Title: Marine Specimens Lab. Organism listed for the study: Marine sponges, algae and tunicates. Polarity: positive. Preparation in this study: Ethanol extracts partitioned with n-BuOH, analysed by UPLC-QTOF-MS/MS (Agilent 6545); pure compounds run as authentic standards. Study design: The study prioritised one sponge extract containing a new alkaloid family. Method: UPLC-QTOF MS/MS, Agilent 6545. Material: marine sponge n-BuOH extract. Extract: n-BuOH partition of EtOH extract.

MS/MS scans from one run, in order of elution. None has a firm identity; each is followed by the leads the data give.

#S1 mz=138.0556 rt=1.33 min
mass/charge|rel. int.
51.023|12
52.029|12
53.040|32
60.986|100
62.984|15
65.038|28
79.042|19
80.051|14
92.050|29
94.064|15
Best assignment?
Losses from the precursor: CH2O2 to 92.050. Assigned ions: 94.064 C6H8N+, 92.050 C6H6N+, 80.051 C5H6N+, 65.038 C5H5+, 53.040 C4H5+, 51.023 C4H3+. Ion formula C7H8NO2+; adduct and structure open.

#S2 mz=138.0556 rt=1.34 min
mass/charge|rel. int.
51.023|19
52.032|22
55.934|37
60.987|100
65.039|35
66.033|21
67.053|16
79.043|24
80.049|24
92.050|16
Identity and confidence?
Losses from the precursor: CH2O2 to 92.050. Ion formula C7H8NO2+; adduct and structure open. Class: Pyridines and derivatives. A better scan would help confirm this.

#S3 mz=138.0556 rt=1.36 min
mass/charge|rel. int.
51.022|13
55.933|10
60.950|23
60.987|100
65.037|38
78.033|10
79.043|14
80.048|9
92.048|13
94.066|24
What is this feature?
Losses from the precursor: CO2 to 94.066. Ion formula C7H8NO2+; adduct and structure open. Some main peaks are unassigned, so the spectrum may be mixed.

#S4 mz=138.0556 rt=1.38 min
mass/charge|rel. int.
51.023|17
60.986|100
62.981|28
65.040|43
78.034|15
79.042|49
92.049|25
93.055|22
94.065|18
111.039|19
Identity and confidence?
Losses from the precursor: CO2 to 94.065, C2H4O2 to 78.034. Fragment formulas: 92.049 C6H6N+, 65.040 C5H5+. Best ion formula, uncertain: C7H8NO2+. Some main peaks are unassigned, so the spectrum may be mixed.

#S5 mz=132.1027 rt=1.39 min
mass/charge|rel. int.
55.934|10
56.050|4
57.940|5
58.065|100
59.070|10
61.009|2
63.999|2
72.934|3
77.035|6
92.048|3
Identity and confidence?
Best ion formula, uncertain: C6H14NO2+. A better scan would help confirm this.

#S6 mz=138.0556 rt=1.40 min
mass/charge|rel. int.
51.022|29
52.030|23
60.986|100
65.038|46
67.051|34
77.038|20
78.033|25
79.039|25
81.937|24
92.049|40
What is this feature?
Ion formula C7H8NO2+; adduct and structure open. A better scan would help confirm this.

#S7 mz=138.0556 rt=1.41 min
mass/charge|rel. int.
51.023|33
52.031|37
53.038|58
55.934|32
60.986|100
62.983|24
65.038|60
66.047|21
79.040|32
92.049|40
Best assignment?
Ion formula C7H8NO2+; adduct and structure open. A better scan would help confirm this.

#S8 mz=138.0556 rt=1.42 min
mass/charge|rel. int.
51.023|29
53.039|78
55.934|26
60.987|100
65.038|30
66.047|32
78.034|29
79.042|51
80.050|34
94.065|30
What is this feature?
Losses from the precursor: CO2 to 94.065, C2H4O2 to 78.034. Ion formula C7H8NO2+; adduct and structure open.

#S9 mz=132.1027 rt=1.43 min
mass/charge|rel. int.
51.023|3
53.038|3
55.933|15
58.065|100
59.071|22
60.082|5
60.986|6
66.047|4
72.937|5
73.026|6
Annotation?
Best ion formula, uncertain: C6H14NO2+. A better scan would help confirm this.

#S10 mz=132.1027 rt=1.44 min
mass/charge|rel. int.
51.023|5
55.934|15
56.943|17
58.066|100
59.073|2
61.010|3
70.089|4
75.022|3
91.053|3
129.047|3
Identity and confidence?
Assigned ions: 58.066 C3H8N+, 51.023 C4H3+. Ion C6H14NO2+, likely [M+H]+ of C6H13NO2; structure open.

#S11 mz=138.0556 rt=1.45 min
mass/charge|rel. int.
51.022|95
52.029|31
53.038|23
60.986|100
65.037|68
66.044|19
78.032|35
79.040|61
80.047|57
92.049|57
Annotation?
Ion formula C7H8NO2+; adduct and structure open. A better scan would help confirm this. Some main peaks are unassigned, so the spectrum may be mixed.

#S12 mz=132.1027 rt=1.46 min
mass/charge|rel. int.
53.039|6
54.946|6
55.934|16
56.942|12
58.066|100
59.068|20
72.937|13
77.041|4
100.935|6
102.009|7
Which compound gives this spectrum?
Main product ions: 58.066 C3H8N+, 53.039 C4H5+. Ion C6H14NO2+, likely [M+H]+ of C6H13NO2; structure open.

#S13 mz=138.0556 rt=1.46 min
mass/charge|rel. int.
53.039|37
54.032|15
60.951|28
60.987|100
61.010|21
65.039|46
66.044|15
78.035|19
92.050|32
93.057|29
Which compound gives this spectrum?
Losses from the precursor: CH2O2 to 92.050, C2H4O2 to 78.035. Ion formula C7H8NO2+; adduct and structure open. A better scan would help confirm this. Some main peaks are unassigned, so the spectrum may be mixed.

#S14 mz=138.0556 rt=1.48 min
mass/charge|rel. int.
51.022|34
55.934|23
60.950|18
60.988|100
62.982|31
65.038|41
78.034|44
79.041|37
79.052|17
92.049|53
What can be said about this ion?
Losses from the precursor: C2H4O2 to 78.034. Ion formula C7H8NO2+; adduct and structure open. A better scan would help confirm this.

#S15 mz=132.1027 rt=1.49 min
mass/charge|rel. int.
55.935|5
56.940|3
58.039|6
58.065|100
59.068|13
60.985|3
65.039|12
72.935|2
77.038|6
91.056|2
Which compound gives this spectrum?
Ion formula C6H14NO2+; adduct and structure open. A better scan would help confirm this.
Candidates, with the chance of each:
Alanine betaine, CC(C(=O)[O-])[N+](C)(C)C as [M+H]+ (0.27)
(2-methoxy-2-oxoethyl)-trimethylazanium, COC(=O)C[N+](C)(C)C as [M]+ (0.05)
Beta-alanine betaine, C[N+](C)(C)CCC(=O)[O-] as [M+H]+ (0.03)
(3-hydroxy-2-oxopropyl)-trimethylazanium, C[N+](C)(C)CC(=O)CO as [M]+ (0.03)
not listed (0.62)
